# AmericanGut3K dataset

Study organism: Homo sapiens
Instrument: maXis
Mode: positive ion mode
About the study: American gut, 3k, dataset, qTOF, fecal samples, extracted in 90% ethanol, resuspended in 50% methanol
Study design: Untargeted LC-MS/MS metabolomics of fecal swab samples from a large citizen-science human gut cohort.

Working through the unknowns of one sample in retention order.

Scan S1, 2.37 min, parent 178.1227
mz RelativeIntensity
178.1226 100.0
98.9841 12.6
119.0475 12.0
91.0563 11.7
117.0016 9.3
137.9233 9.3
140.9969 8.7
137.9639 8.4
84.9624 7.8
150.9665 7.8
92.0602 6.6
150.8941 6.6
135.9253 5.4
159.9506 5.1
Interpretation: Ion formula probably C11H16NO+.

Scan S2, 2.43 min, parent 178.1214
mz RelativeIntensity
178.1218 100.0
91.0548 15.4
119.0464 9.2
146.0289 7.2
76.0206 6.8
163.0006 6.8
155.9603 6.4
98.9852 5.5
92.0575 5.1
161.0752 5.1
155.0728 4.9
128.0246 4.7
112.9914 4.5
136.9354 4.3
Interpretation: Ion formula C11H16NO+; adduct and structure open. This scan alone may not settle the call.

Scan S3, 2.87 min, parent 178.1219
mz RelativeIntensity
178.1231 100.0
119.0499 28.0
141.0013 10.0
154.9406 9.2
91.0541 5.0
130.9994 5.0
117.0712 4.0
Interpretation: Ion formula probably C11H16NO+. Estimated probability 0.88.
Peak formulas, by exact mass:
  91.0541 = C7H7+ (loss of C4H9NO)
  119.0499 = C8H7O+ (loss of C3H9N)
  178.1231 = precursor

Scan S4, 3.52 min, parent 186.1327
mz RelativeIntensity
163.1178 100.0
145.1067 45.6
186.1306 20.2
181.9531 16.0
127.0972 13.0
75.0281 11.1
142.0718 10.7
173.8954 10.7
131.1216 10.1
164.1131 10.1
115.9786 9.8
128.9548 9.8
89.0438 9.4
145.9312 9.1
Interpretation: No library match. No formula scored well. Small ions: 127.0972 C5H11N4+.

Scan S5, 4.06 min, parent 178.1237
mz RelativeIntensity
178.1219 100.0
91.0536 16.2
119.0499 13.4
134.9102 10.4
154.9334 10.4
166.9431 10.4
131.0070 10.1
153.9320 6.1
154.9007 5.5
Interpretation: Ion formula probably C11H16NO+. This scan alone may not settle the call.

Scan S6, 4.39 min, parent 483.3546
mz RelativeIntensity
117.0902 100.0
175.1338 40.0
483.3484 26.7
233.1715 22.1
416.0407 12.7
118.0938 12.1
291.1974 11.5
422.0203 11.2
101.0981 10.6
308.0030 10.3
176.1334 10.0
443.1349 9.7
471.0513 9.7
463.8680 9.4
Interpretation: [M+H]+ of C24H50O9, probably PPG (8), CC(O)COC(C)COC(C)COC(C)COC(C)COC(C)COC(C)COC(C)CO.

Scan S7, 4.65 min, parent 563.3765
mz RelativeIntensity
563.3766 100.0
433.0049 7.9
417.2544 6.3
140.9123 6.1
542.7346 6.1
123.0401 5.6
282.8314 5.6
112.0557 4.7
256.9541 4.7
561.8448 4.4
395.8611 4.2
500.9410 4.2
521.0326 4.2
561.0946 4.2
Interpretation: Ion formula probably C27H56NaO10+. Another ion of the same compound would help confirm this.

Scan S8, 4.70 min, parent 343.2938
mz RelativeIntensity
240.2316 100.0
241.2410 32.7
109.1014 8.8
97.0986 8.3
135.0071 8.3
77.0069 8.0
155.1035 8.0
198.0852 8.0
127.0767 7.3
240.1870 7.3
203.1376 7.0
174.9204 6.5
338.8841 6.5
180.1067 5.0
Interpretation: Ion formula probably C19H39N2O3+. Likely class: Carboxylic acids and derivatives. Estimated probability 0.67.
Peak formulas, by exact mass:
  109.1014 = C8H13+
  203.1376 = C9H19N2O3+
  240.2316 = C15H30NO+

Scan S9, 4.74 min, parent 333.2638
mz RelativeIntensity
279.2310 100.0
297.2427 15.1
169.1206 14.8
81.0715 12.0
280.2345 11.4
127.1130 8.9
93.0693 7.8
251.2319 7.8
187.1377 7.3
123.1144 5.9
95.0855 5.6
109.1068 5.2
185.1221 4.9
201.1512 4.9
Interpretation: C18H37O5+; most likely C18H36O5 as [M+H]+. No structure assigned. This scan alone may not settle the call. Estimated probability 0.76.
Peak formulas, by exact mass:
  93.0693 = C7H9+
  95.0855 = C7H11+
  279.2310 = C18H31O2+ (loss of 3 H2O)
  297.2427 = C18H33O3+ (loss of 2 H2O)

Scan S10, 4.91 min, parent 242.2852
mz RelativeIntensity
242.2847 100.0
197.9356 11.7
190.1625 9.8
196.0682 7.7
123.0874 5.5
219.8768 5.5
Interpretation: Ion formula probably C16H36N+. This scan alone may not settle the call.

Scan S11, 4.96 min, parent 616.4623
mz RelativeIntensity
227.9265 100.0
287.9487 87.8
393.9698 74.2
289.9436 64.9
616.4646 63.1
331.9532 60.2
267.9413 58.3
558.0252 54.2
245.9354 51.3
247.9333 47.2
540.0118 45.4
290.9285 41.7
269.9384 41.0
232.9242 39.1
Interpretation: Ion formula probably C30H66NO11+. This scan alone may not settle the call. Some main peaks are unassigned, so the spectrum may be mixed.

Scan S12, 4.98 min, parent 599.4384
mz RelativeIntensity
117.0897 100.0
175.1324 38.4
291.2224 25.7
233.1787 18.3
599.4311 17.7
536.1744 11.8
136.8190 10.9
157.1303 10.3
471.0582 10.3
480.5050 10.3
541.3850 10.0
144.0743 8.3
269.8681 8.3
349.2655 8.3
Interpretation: [M+H]+ of C30H62O11; best candidate, uncertain: PPG (10), CC(O)COC(C)COC(C)COC(C)COC(C)COC(C)COC(C)COC(C)COC(C)COC(C)CO. Likely class: Organooxygen compounds. Estimated probability 0.54.
Peak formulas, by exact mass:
  117.0897 = C6H13O2+
  175.1324 = C9H19O3+
  599.4311 = precursor
Candidates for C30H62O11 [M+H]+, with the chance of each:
  PPG (10), CC(O)COC(C)COC(C)COC(C)COC(C)COC(C)COC(C)COC(C)COC(C)COC(C)CO: 0.54
  CC(O)COC(C)COC(C)COC(C)COC(C)COCC(C)OCC(C)OCC(C)OCC(C)OCC(C)O: 0.17
  none of these: 0.29

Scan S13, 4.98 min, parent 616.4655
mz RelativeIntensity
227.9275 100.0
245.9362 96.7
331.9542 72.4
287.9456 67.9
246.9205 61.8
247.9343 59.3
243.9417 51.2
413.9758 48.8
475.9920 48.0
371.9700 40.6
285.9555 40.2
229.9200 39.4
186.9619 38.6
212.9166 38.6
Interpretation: Ion formula probably C30H66NO11+. This scan alone may not settle the call. Some main peaks are unassigned, so the spectrum may be mixed.

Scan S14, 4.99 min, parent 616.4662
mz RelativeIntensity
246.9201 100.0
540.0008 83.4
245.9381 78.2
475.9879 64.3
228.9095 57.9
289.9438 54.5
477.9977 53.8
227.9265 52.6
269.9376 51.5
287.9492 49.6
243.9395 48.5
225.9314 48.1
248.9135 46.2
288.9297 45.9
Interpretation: Ion formula probably C30H66NO11+. This scan alone may not settle the call. Some main peaks are unassigned, so the spectrum may be mixed.

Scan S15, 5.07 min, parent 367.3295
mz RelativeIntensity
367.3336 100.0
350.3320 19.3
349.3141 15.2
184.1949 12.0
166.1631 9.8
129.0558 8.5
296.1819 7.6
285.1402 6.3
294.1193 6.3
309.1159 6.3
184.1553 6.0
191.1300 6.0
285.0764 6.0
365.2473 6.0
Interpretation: Ion formula probably C22H43N2O2+. This scan alone may not settle the call.
